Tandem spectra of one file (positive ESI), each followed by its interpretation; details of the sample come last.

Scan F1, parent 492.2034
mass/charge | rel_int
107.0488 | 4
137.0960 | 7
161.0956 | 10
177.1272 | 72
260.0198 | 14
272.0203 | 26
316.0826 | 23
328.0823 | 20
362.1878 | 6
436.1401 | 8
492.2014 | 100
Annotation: Tentative composition C29H34NO2S2+. Estimated probability 0.59. Observed at 973 s.
Peak formulas, by exact mass: 492.2014 precursor; 436.1401 C25H26NO2S2+ loss of C4H8; 362.1878 C27H24N+; 328.0823 C18H18NOS2+; 316.0826 C17H18NOS2+; 272.0203 C14H10NOS2+; 260.0198 C13H10NOS2+; 177.1272 C12H17O+; 161.0956 C11H13O+; 137.0960 C9H13O+; 107.0488 C7H7O+

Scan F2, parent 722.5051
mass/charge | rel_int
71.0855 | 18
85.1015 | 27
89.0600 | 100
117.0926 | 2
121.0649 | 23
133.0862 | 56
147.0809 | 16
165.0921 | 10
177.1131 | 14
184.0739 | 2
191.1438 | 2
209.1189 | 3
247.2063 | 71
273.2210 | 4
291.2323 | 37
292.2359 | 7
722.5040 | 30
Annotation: Tentatively CCCCCCCCCc1ccc(OCCOCCOCCOCCOCCOCCOCCOCCOCCOCCOCCO)cc1 or a related isomer (C37H68O12, [M+NH4]+). Likely class: Phenol ethers. Estimated probability 0.52. Observed at 761 s.
Possible structures for C37H68O12 [M+NH4]+ (probability): CCCCCCCCCc1ccc(OCCOCCOCCOCCOCCOCCOCCOCCOCCOCCOCCO)cc1: 37%; CCCCCCC(C)(C)c1ccc(OCCOCCOCCOCCOCCOCCOCCOCCOCCOCCOCCO)cc1: 11%; CCC(C)CCC(CC)c1ccc(OCCOCCOCCOCCOCCOCCOCCOCCOCCOCCOCCO)cc1: 6%; other: 46%
Peak formulas, by exact mass: 722.5040 precursor; 291.2323 C19H31O2+; 247.2063 C17H27O+; 177.1131 C8H17O4+; 147.0809 C10H11O+; 133.0862 C6H13O3+; 121.0649 C8H9O+; 89.0600 C4H9O2+; 85.1015 C6H13+; 71.0855 C5H11+

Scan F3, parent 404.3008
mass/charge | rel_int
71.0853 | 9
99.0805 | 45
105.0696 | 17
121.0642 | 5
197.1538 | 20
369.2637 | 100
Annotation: Tentatively Tricaproin (C6:0), CCCCCC(=O)OCC(COC(=O)CCCCC)OC(=O)CCCCC or a related isomer (C21H38O6, [M+NH4]+). Estimated probability 0.51. Observed at 621 s.
Peak formulas, by exact mass: 369.2637 C21H37O5+ loss of H2O + NH3; 197.1538 C12H21O2+; 121.0642 C8H9O+; 105.0696 C8H9+; 99.0805 C6H11O+; 71.0853 C5H11+

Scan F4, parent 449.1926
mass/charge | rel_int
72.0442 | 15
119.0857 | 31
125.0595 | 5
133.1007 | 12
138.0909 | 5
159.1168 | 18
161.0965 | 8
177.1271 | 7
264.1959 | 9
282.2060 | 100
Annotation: By mass alone: 159.1168 C12H15+, 133.1007 C10H13+, 119.0857 C9H11+, 72.0442 C3H6NO+. Candidate ion formulas, none certain: C22H29N2O8+ (100% of fragment height). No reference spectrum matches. Observed at 644 s.

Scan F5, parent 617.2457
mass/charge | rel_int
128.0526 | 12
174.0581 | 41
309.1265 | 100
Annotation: Composition C30H41N4O6S2+; not identified further. Likely class: Carboxylic acids and derivatives. Estimated probability 0.96. Observed at 263 s.
Peak formulas, by exact mass: 174.0581 C7H12NO2S+; 128.0526 C6H10NS+

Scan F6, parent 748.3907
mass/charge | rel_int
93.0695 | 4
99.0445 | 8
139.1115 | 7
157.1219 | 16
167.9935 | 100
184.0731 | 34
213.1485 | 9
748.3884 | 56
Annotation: By mass alone: 99.0445 C5H7O2+. Candidate ion formulas, none certain: C39H58NO13+ (100% of fragment height). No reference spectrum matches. Observed at 1052 s.

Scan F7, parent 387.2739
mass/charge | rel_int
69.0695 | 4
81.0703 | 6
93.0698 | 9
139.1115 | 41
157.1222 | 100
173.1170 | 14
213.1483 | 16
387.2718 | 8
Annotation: Candidate ion formulas, none certain: C21H39O6+ (100% of fragment height). The first would be C21H38O6 as [M+H]+. Under C21H39O6+: assigned ions: 213.1483 C12H21O3+, 173.1170 C9H17O3+, 157.1222 C9H17O2+, 139.1115 C9H15O+, 93.0698 C7H9+, 81.0703 C6H9+, 69.0695 C5H9+. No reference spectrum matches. Observed at 673 s.

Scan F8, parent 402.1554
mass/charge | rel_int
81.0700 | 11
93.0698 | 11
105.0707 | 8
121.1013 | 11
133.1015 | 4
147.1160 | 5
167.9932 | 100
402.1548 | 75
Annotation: Candidate ion formulas, none certain: C21H24NO7+ (100% of fragment height). Under C21H24NO7+: assigned ions: 147.1160 C11H15+, 133.1015 C10H13+, 121.1013 C9H13+, 105.0707 C8H9+, 93.0698 C7H9+, 81.0700 C6H9+. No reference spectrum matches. Observed at 785 s.

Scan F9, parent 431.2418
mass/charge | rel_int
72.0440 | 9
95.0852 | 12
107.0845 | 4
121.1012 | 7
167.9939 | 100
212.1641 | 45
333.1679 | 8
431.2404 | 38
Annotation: By mass alone: 121.1012 C9H13+, 95.0852 C7H11+, 72.0440 C3H6NO+. Formula: undetermined. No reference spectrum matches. Observed at 1039 s.

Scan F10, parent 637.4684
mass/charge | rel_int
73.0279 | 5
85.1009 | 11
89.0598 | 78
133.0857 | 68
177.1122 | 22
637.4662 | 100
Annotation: Candidate ion formulas, none certain: C37H65O8+ (100% of fragment height). The first would be C37H64O8 as [M+H]+. Under C37H65O8+: main product ions: 85.1009 C6H13+, 73.0279 C3H5O2+. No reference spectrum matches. Observed at 1017 s.

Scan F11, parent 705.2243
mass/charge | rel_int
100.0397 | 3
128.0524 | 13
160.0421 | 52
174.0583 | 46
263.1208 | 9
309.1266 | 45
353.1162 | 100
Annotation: Tentative composition C32H41N4O10S2+. Likely class: Carboxylic acids and derivatives. Estimated probability 0.81. Observed at 213 s.
Peak formulas, by exact mass: 263.1208 C14H19N2OS+; 174.0583 C7H12NO2S+; 160.0421 C6H10NO2S+; 128.0524 C6H10NS+

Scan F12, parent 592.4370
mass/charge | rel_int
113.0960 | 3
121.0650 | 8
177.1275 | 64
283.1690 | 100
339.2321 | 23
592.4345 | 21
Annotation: Candidate ion formulas, none certain: C38H58NO4+ (100% of fragment height). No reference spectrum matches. Observed at 1001 s.

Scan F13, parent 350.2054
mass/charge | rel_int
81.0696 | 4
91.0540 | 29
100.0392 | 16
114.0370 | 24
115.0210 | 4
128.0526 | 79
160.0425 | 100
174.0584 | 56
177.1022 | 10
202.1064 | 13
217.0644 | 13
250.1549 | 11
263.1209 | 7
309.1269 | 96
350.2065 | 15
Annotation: Tentative composition C16H29N3NaO4+. This spectrum alone may not be enough to confirm it. Much of the strong signal is not assigned to this ion. Observed at 319 s.

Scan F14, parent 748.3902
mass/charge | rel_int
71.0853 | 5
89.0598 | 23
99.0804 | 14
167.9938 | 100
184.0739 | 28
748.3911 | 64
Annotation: By mass alone: 89.0598 C4H9O2+, 71.0853 C5H11+. Formula: undetermined. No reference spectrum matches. Observed at 1001 s.

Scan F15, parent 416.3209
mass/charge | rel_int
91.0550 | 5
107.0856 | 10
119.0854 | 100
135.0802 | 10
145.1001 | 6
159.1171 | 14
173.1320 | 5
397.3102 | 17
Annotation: By mass alone: 173.1320 C13H17+, 159.1171 C12H15+, 119.0854 C9H11+, 107.0856 C8H11+, 91.0550 C7H7+. Candidate ion formulas, none certain: C23H46NO3S+ (87% of fragment height). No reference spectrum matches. Observed at 666 s.

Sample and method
Sample origin: Mus musculus
Mass spectrometer: impact II
Preparation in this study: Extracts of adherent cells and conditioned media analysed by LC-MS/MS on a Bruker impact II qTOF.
Material: conditioned medium
Strain: RAW264.7
Time: 24 h post exposure
Treatment: unexposed control
Title: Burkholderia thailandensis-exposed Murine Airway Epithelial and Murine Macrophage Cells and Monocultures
